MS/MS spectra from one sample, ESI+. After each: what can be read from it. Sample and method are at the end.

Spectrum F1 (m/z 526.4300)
above 25% of base peak: 89.0598,133.0859. 5-25%: 71.0858 [C5H11+],57.0703 [C4H9+],177.1122,85.1013 [C6H13+]. below 5%: 87.0441 [C4H7O2+],327.2003 [C14H31O8+],509.4047 [C27H57O8+ loss of NH3],211.0286,76.8898,90.0017,83.0860,130.0502.
Result: Likely CCCCCCCCCCCCCOCCOCCOCCOCCOCCOCCOCCO or a close isomer (C27H56O8, [M+NH4]+). Likely class: Organooxygen compounds. Observed at 7.5 min.
Ranked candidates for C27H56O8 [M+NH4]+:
  CCCCCCCCCCCCCOCCOCCOCCOCCOCCOCCOCCO 0.70
  CC(C)CCCCCCCCCCOCCOCCOCCOCCOCCOCCOCCO 0.04
  not listed 0.26

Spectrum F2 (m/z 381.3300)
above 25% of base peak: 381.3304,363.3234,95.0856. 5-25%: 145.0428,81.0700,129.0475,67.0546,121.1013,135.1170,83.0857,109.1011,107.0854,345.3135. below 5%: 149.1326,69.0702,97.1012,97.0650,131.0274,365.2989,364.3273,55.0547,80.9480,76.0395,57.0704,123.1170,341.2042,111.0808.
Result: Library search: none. No confident formula. Low-mass fragments fit 149.1326 C11H17+, 135.1170 C10H15+, 123.1170 C9H15+, 121.1013 C9H13+, 111.0808 C7H11O+, 109.1011 C8H13+, 107.0854 C8H11+, 97.1012 C7H13+, 97.0650 C6H9O+, 95.0856 C7H11+, 83.0857 C6H11+, 81.0700 C6H9+, 76.0395 C2H6NO2+, 69.0702 C5H9+, 67.0546 C5H7+, 57.0704 C4H9+, 55.0547 C4H7+. Observed at 7.5 min.

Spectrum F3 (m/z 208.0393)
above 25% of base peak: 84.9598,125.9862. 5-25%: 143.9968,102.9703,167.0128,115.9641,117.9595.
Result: Reads as calcium adduct ion (CaC7H10N3O2+). Observed at 7.5 min.

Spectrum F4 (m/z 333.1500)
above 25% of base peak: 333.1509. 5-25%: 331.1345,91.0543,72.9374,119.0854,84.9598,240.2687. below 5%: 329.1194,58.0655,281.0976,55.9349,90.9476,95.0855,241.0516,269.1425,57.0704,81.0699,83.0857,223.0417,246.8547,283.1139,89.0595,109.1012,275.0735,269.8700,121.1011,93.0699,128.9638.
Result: Reads as iron adduct ion (FeC16H27N3O+). Observed at 7.5 min.

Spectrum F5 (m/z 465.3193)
above 25% of base peak: 465.3174 [C25H46NaO6+ precursor]. 5-25%: 89.0598,129.0548 [C6H9O3+],69.0338 [C4H5O+],349.2347 [C19H34NaO4+],95.0856 [C7H11+],57.0703 [C4H9+],81.0700 [C6H9+],305.2431,183.0631 [C7H12NaO4+]. below 5%: 133.0857,67.0546 [C5H7+],265.2534 [C18H33O+],109.1016 [C8H13+],81.0336 [C5H5O+],114.9238,83.0493 [C5H7O+],69.0705 [C5H9+],121.1015 [C9H13+],83.0855 [C6H11+],97.1011 [C7H13+],85.1014 [C6H13+],93.0698 [C7H9+],71.0857 [C5H11+],72.9374,161.8301,331.8084,114.8937.
Result: Ion formula probably C25H46NaO6+. This scan alone may not settle the call. Observed at 7.5 min.

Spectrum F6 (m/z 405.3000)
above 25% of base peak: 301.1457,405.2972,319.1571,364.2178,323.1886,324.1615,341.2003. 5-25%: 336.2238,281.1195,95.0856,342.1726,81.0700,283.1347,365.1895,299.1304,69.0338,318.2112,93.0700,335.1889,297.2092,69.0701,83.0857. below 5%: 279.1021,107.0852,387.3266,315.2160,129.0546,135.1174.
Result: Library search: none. No confident formula. Low-mass fragments fit 95.0856 C7H11+, 93.0700 C7H9+, 83.0857 C6H11+, 81.0700 C6H9+, 69.0701 C5H9+, 69.0338 C4H5O+. Observed at 7.5 min.

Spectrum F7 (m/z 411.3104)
above 25% of base peak: 129.0547 [C6H9O3+],69.0339 [C4H5O+],83.0493 [C5H7O+]. 5-25%: 111.0441 [C6H7O2+],81.0337 [C5H5O+],99.0441 [C5H7O2+],81.0701 [C6H9+],343.2234,411.3089 [C24H43O5+ precursor],95.0857 [C7H11+],55.0548 [C4H7+],69.0702 [C5H9+],57.0340 [C3H5O+],83.0857 [C6H11+],109.1014 [C8H13+],97.1013 [C7H13+],67.0546 [C5H7+],121.1014 [C9H13+],329.2057,71.0494 [C4H7O+],57.0705 [C4H9+],85.0285 [C4H5O2+],135.1171 [C10H15+],61.0289 [C2H5O2+],73.0288 [C3H5O2+]. below 5%: 84.9598,107.0857,149.1322.
Result: Tentatively Sorbitan monooleate, CCCCCCCCC=CCCCCCCCC(=O)OCC(O)C1OCC(O)C1O or a related isomer (C24H44O6, [M+H-H2O]+). Observed at 7.6 min.
Ranked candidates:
  Sorbitan monooleate, CCCCCCCCC=CCCCCCCCC(=O)OCC(O)C1OCC(O)C1O as [M+H-H2O]+ 0.42
  CCCCCCCCC=CCCCCCCCC(=O)OC1COC2C(O)COC12 as [M+H]+ 0.22
  CCCCCCCCC=CCCCCCCCC(=O)OC(CO)C1OCC(O)C1O as [M+H-H2O]+ 0.05
  not listed 0.31

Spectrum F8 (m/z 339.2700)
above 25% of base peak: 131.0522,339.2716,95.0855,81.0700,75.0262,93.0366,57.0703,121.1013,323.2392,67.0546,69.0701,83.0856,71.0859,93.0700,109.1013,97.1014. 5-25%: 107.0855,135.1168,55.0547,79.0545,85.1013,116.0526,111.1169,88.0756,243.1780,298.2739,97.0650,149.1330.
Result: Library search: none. No confident formula. Low-mass fragments fit 149.1330 C11H17+, 135.1168 C10H15+, 121.1013 C9H13+, 111.1169 C8H15+, 109.1013 C8H13+, 107.0855 C8H11+, 97.1014 C7H13+, 97.0650 C6H9O+, 95.0855 C7H11+, 93.0700 C7H9+, 88.0756 C4H10NO+, 85.1013 C6H13+, 83.0856 C6H11+, 81.0700 C6H9+, 79.0545 C6H7+, 71.0859 C5H11+, 69.0701 C5H9+, 67.0546 C5H7+, 57.0703 C4H9+, 55.0547 C4H7+. Observed at 7.6 min.

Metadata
Source: Mus musculus
MS platform: Q Exactive
Study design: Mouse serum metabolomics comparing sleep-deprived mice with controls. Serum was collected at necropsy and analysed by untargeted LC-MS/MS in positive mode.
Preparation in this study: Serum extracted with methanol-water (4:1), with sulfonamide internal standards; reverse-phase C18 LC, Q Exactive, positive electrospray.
Strain: C57BL/6N
Method: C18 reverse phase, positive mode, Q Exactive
Health: healthy
Treatment: control (no sleep deprivation)
Extract: methanol-water (4:1)
Material: serum
Data set: ONR Primary - plasma
